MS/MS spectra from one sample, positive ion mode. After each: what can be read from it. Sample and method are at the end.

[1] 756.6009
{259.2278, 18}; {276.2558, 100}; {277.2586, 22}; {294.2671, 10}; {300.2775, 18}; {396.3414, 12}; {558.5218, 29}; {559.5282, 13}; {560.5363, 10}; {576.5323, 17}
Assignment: Ion formula probably C43H82NO9+. This scan alone may not settle the call. RT 594 s.

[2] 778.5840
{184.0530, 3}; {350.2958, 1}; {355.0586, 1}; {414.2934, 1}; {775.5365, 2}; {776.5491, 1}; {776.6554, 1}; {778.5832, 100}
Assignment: Ion formula probably C43H81NNaO9+. Another ion of the same compound would help confirm this. RT 594 s.

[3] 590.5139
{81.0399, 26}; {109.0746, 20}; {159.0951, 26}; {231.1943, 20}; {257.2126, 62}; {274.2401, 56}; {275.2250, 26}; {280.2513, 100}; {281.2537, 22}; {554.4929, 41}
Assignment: Mass differences fit 2 H2O to 554.4929. RT 603 s.

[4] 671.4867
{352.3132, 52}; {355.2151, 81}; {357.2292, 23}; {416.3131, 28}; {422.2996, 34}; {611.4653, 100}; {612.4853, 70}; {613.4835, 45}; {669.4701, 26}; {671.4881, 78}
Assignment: Ion formula probably C39H68NaO7+. This scan alone may not settle the call. RT 604 s.

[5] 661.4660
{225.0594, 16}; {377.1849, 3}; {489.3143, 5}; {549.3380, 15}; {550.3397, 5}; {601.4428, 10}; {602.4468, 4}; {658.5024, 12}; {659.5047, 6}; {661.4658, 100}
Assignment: Ion formula probably C37H66NaO8+. RT 611 s.

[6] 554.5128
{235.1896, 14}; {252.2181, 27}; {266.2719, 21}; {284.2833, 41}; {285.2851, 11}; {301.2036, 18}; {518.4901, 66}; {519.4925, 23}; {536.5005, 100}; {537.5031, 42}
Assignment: Mass differences fit H2O to 536.5005, 2 H2O to 518.4901. RT 612 s.

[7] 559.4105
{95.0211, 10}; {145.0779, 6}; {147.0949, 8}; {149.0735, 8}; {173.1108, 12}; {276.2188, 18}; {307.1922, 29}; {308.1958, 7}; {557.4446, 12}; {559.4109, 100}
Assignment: Unknown. RT 617 s.

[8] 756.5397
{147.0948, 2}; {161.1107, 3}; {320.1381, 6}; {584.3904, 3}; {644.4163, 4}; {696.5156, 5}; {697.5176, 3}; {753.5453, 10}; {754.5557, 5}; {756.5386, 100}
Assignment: Mass differences fit C2H4O2 to 696.5156. RT 620 s.

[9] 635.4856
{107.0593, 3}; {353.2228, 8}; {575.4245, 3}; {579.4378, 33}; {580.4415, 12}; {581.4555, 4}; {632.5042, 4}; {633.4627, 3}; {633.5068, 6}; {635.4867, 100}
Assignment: Ranked ion formulas (unconfirmed): C33H67N2O9+ 0.12. RT 622 s.

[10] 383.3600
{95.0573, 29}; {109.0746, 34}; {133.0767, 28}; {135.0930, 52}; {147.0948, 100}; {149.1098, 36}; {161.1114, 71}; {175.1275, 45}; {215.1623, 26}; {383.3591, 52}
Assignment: Unassigned. RT 628 s.

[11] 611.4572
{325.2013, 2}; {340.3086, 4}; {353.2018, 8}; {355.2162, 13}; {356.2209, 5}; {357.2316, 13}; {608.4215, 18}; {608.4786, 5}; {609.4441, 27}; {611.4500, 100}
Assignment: No annotation. RT 628 s.

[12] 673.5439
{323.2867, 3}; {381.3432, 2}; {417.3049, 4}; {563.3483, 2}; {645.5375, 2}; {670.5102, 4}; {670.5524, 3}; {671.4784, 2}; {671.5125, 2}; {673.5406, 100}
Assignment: Ion formula probably C42H73O6+. This scan alone may not settle the call. RT 629 s.

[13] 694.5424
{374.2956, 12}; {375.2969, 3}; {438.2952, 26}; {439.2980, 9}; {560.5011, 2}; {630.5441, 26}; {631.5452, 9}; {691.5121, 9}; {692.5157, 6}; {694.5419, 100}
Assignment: Likely inorganic or metal-containing ion. This scan alone may not settle the call. Estimated probability 0.59. RT 638 s.

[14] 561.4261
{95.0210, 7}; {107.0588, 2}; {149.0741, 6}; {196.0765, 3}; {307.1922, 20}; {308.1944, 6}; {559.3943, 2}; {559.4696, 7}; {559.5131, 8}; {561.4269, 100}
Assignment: No confident match or formula. RT 642 s.

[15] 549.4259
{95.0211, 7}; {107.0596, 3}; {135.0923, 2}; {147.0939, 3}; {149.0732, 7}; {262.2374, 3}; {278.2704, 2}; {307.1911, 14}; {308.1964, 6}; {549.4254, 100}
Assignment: Fragments with one fitting formula: 135.0923 C8H11N2+. RT 651 s.

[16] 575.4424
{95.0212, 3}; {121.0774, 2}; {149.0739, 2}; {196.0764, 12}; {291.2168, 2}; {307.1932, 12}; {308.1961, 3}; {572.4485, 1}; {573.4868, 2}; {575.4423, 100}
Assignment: Not annotated. RT 655 s.

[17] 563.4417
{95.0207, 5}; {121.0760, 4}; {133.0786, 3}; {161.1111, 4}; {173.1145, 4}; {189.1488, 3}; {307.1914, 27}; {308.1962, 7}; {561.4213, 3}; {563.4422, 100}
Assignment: Fragments with one fitting formula: 121.0760 C7H9N2+. RT 661 s.

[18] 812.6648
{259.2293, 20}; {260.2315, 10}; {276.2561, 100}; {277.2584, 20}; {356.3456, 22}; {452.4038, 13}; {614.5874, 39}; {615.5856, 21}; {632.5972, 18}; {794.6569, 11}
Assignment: Ion formula probably C47H90NO9+. RT 672 s.

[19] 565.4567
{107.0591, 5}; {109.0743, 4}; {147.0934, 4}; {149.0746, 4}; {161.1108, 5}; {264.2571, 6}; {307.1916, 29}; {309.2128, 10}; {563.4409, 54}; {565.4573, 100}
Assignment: Not annotated. RT 681 s.

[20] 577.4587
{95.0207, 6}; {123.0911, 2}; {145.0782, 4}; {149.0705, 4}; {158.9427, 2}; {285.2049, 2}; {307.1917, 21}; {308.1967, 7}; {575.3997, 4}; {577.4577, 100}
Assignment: Fragments with one fitting formula: 149.0705 C8H9N2O+, 123.0911 C7H11N2+. RT 686 s.

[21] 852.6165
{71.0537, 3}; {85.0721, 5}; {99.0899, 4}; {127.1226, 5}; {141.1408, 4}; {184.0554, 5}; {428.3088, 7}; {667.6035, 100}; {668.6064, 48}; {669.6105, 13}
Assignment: Ion formula probably C48H87NO9P+. Estimated probability 0.52. RT 731 s.
Peak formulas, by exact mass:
  667.6035 C45H79O3+

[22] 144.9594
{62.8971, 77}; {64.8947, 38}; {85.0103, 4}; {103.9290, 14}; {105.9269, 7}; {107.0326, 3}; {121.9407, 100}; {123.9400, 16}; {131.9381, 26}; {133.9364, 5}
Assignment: Likely inorganic or metal-containing ion. Estimated probability 0.80. RT 733 s.

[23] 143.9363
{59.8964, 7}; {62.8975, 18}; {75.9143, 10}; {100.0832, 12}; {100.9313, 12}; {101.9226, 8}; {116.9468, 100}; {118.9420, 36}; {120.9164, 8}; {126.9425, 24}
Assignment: Likely inorganic or metal-containing ion. Estimated probability 0.80. RT 737 s.

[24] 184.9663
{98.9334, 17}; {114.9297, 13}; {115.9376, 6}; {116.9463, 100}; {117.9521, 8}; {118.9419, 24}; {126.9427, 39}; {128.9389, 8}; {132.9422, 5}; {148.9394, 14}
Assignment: Likely inorganic or metal-containing ion. Estimated probability 0.80. RT 737 s.

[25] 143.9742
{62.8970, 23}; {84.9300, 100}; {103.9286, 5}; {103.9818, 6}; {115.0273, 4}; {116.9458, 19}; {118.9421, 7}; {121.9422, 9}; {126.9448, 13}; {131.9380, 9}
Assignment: Likely inorganic or metal-containing ion. Estimated probability 0.80. RT 740 s.

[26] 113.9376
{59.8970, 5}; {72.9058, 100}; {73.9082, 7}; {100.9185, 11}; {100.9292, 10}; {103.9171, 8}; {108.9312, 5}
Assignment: Likely inorganic or metal-containing ion. Estimated probability 0.80. RT 750 s.

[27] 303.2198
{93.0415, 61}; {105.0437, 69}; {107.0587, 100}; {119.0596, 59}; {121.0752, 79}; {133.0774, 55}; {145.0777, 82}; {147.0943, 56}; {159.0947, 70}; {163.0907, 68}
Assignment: Unknown. RT 752 s.

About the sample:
Sample origin: Sarcophyton glaucum
Mass spectrometer: maXis
Study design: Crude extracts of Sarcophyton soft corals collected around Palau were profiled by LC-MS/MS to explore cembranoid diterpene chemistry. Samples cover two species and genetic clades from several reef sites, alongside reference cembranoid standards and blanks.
Sample: strain: S. glaucum clade F; method: C18 reverse phase, ESI positive, maXis; setting: Turtle Cove; latitude and longitude as deposited: 7.08 N, 134.26 E; material: soft coral crude extract; extract: dichloromethane-methanol (1:1)
Dataset: Sarcophyton coral samples from Palau
